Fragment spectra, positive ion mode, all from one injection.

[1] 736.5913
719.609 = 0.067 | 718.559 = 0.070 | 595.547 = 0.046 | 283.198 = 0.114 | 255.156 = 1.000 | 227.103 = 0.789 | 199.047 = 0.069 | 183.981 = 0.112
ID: The ion is C40H82NO10+. This scan alone may not settle the call. Some main peaks are unassigned, so the spectrum may be mixed. Retention 2849 s.

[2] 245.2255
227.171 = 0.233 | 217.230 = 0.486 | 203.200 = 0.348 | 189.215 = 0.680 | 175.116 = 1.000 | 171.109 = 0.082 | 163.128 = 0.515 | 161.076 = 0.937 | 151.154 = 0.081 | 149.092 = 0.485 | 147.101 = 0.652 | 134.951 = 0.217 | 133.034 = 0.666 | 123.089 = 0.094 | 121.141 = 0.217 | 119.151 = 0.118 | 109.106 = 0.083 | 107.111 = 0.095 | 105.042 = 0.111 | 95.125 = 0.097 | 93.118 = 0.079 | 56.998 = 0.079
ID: Best ion formula, uncertain: C18H29+. This ion alone may not settle the call. Some main peaks are unassigned, so the spectrum may be mixed. Retention 2038 s.

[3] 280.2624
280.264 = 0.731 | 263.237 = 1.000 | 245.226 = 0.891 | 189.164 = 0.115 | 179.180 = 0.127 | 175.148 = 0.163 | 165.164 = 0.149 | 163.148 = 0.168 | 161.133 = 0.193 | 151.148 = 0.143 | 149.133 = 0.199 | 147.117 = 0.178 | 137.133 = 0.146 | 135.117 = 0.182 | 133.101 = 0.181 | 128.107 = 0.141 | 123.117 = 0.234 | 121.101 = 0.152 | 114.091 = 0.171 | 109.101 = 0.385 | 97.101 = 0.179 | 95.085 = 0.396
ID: Ion C18H34NO+, likely [M+H]+ of C18H33NO; structure open. Retention 3012 s.
Peak assignments: 95.085 C7H11+ | 97.101 C7H13+ | 109.101 C8H13+ | 114.091 C6H12NO+ | 121.101 C9H13+ | 123.117 C9H15+ | 128.107 C7H14NO+ | 133.101 C10H13+ | 135.117 C10H15+ | 137.133 C10H17+ | 147.117 C11H15+ | 149.133 C11H17+ | 151.148 C11H19+ | 163.148 C12H19+ | 165.164 C12H21+ | 179.180 C13H23+ | 245.226 C18H29+ | 263.237 C18H31O+ | 280.264 C18H34NO+ (precursor)

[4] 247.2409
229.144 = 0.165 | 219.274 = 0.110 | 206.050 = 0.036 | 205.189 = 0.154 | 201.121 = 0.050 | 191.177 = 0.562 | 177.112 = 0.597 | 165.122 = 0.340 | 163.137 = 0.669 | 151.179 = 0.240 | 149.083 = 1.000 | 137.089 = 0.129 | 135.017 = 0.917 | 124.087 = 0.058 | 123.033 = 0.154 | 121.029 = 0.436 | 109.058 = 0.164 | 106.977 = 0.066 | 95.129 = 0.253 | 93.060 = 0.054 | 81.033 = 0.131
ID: Best ion formula, uncertain: C18H31+. This ion alone may not settle the call. Some main peaks are unassigned, so the spectrum may be mixed. Retention 2705 s.

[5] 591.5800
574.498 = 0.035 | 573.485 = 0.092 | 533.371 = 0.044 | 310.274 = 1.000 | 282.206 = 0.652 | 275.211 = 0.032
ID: Tentatively the lipid FA 19:1 amide (C19H37NO, [2M+H]+). This ion alone may not settle the call. Retention 1874 s.
Peak assignments: 310.274 C19H36NO2+

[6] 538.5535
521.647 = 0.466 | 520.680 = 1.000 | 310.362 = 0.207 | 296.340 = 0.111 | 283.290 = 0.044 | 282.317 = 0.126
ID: Best ion formula, uncertain: C35H72NO2+. Retention 3226 s.

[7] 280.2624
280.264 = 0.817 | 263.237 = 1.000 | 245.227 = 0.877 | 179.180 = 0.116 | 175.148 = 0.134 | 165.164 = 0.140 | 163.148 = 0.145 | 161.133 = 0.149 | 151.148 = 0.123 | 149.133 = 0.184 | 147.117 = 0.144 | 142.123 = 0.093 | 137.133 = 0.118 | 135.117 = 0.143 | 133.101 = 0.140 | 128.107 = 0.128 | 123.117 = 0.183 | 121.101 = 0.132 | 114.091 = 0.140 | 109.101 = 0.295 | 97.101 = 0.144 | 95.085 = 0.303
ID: Ion C18H34NO+, likely [M+H]+ of C18H33NO; structure open. Retention 3224 s.
Peak assignments: 95.085 C7H11+ | 97.101 C7H13+ | 109.101 C8H13+ | 114.091 C6H12NO+ | 121.101 C9H13+ | 123.117 C9H15+ | 128.107 C7H14NO+ | 133.101 C10H13+ | 135.117 C10H15+ | 137.133 C10H17+ | 142.123 C8H16NO+ | 147.117 C11H15+ | 149.133 C11H17+ | 151.148 C11H19+ | 163.148 C12H19+ | 165.164 C12H21+ | 179.180 C13H23+ | 245.227 C18H29+ | 263.237 C18H31O+ | 280.264 C18H34NO+ (precursor)

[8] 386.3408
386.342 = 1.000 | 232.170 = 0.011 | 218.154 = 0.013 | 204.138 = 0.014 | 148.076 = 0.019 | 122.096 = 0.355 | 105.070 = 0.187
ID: Tentatively the lipid FA 18:1 amide of phenethylamine (C26H43NO, [M+H]+). Retention 1980 s.
Peak assignments: 105.070 C8H9+ | 122.096 C8H12N+ | 148.076 C9H10NO+ | 204.138 C13H18NO+ | 386.342 C26H44NO+ (precursor)

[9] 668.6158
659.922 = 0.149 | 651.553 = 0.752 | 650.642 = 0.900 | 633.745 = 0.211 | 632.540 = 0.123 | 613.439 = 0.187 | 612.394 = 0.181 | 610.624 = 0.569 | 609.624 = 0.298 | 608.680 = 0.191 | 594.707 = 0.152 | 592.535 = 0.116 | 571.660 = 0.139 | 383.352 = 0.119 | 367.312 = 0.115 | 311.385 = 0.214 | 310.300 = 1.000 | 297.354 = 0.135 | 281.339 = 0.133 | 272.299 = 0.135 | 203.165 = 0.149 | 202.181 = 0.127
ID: Best ion formula, uncertain: C41H82NO5+. Some main peaks are unassigned, so the spectrum may be mixed. Retention 1850 s.

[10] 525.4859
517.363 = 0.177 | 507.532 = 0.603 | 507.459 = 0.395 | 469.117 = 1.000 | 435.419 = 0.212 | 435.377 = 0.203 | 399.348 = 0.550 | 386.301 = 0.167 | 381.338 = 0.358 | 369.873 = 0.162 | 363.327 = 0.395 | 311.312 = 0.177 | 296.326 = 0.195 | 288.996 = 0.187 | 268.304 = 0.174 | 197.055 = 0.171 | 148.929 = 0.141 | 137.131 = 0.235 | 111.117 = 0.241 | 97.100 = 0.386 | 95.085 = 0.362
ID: Best ion formula, uncertain: C33H65O4+. Retention 3185 s.

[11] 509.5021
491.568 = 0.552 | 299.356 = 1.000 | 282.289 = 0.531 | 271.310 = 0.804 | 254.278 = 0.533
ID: The ion is C32H65N2O2+. This scan alone may not settle the call. Retention 3239 s.

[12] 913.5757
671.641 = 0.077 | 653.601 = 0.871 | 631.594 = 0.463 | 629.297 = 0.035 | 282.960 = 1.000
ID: Tentatively the lipid PI 38:2 (C47H87O13P, [M+Na]+). This ion alone may not settle the call. Retention 3217 s.

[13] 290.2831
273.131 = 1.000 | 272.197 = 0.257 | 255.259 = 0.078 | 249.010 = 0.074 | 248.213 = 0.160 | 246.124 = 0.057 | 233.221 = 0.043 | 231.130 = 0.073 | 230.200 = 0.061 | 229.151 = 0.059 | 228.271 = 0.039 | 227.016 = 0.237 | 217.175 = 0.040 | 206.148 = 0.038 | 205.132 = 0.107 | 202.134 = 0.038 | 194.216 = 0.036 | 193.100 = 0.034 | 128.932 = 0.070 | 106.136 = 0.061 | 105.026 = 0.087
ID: Best ion formula, uncertain: C20H36N+. Some main peaks are unassigned, so the spectrum may be mixed. Retention 2447 s.

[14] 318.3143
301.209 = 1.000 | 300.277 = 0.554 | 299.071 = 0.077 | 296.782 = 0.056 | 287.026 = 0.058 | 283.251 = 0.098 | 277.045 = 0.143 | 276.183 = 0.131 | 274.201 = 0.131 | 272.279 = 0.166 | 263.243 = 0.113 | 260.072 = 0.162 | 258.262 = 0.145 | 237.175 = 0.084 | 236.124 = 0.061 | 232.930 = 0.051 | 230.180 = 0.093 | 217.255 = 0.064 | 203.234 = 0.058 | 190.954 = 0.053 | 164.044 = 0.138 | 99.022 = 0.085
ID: Best ion formula, uncertain: C22H40N+. Some main peaks are unassigned, so the spectrum may be mixed. Retention 2905 s.

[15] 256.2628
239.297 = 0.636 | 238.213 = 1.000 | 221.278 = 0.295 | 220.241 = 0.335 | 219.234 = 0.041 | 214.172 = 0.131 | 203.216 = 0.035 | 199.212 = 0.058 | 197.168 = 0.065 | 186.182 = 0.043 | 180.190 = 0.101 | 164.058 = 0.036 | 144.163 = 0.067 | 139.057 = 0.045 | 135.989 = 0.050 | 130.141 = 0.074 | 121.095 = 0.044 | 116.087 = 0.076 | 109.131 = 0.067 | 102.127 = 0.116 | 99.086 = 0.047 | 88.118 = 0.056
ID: Best ion formula, uncertain: C16H34NO+. Some main peaks are unassigned, so the spectrum may be mixed. Retention 3141 s.

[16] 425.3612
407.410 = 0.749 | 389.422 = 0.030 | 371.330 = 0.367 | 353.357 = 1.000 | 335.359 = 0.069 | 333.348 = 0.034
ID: The ion is C26H49O4+. This scan alone may not settle the call. Some main peaks are unassigned, so the spectrum may be mixed. Retention 2869 s.

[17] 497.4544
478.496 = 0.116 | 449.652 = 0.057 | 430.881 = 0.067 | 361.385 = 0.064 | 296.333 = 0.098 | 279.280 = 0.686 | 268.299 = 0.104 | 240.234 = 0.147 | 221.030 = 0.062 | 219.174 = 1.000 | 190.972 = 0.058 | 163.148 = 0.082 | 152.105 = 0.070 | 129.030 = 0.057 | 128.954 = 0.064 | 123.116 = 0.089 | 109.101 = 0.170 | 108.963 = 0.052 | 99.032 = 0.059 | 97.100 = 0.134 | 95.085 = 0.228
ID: Best ion formula, uncertain: C31H61O4+. Retention 2883 s.
Peak assignments: 95.085 C7H11+ | 97.100 C7H13+ | 109.101 C8H13+ | 123.116 C9H15+ | 163.148 C12H19+ | 219.174 C15H23O+

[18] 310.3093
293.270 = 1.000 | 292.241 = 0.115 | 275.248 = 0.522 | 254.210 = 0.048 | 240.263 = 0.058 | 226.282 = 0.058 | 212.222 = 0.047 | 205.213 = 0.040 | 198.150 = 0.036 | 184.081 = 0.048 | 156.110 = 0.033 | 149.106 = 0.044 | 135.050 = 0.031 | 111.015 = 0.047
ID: Best ion formula, uncertain: C20H40NO+. Retention 2147 s.

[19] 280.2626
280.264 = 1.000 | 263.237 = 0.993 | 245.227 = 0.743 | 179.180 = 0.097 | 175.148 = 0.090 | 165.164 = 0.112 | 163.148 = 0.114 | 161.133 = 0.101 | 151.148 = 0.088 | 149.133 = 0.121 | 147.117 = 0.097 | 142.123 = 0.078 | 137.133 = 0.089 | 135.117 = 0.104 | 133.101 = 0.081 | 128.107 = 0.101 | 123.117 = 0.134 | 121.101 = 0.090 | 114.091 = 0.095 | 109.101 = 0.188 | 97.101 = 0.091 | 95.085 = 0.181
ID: Tentatively the lipid FA 18:2 amide (C18H33NO, [M+H]+). Retention 3076 s.
Peak assignments: 95.085 C7H11+ | 97.101 C7H13+ | 109.101 C8H13+ | 114.091 C6H12NO+ | 121.101 C9H13+ | 123.117 C9H15+ | 128.107 C7H14NO+ | 133.101 C10H13+ | 135.117 C10H15+ | 137.133 C10H17+ | 142.123 C8H16NO+ | 147.117 C11H15+ | 149.133 C11H17+ | 151.148 C11H19+ | 163.148 C12H19+ | 165.164 C12H21+ | 179.180 C13H23+ | 245.227 C18H29+ | 263.237 C18H31O+ | 280.264 C18H34NO+ (precursor)

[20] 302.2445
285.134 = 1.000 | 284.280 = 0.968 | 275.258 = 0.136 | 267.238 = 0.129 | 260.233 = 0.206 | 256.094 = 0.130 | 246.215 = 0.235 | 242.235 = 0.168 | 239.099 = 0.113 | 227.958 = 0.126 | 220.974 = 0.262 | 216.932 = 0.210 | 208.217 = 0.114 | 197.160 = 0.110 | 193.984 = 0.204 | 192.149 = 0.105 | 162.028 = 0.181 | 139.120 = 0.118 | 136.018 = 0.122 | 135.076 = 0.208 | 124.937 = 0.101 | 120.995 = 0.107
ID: The ion is C18H33NNaO+. This ion alone may not settle the call. Some main peaks are unassigned, so the spectrum may be mixed. Retention 1984 s.

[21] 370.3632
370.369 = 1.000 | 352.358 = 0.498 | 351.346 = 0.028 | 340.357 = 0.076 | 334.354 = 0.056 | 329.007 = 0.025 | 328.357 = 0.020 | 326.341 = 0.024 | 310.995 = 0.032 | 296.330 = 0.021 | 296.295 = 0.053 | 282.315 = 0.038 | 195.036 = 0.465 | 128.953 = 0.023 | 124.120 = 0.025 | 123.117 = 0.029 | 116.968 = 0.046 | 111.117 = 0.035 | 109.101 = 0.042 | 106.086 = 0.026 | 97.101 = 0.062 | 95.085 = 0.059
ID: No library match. Formula: undetermined. Fragments with one fitting formula: 123.117 C9H15+, 111.117 C8H15+, 109.101 C8H13+, 106.086 C4H12NO2+, 97.101 C7H13+, 95.085 C7H11+. Retention 2169 s.

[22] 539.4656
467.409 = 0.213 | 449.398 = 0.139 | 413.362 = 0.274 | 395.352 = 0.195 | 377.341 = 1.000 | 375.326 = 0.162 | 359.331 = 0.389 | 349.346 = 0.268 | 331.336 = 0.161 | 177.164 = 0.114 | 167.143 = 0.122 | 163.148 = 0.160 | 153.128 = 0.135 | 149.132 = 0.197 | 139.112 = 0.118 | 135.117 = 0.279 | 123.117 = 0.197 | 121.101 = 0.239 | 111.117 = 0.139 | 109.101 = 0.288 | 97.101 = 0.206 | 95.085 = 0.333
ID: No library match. Candidate ion formulas, none certain: C33H63O5+ 0.87. If right, neutral C33H62O5, [M+H]+. Under C33H63O5+: fragments: 467.409 C29H55O4+, 449.398 C29H53O3+, 413.362 C25H49O4+, 395.352 C25H47O3+, 377.341 C25H45O2+, 349.346 C24H45O+, 331.336 C24H43+, 177.164 C13H21+, 167.143 C11H19O+, 163.148 C12H19+, 153.128 C10H17O+, 149.132 C11H17+, 139.112 C9H15O+, 135.117 C10H15+, 123.117 C9H15+, 121.101 C9H13+, 111.117 C8H15+, 109.101 C8H13+, 97.101 C7H13+, 95.085 C7H11+. Retention 2461 s.

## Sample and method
Organism: Homo sapiens
Acquired on: LTQ Orbitrap Velos
Sample: time: 18 hours; material: Calu-3 2B4 cells; treatment: MERS-CoV expressing RFP infection; method: lipidomics, positive mode
Project: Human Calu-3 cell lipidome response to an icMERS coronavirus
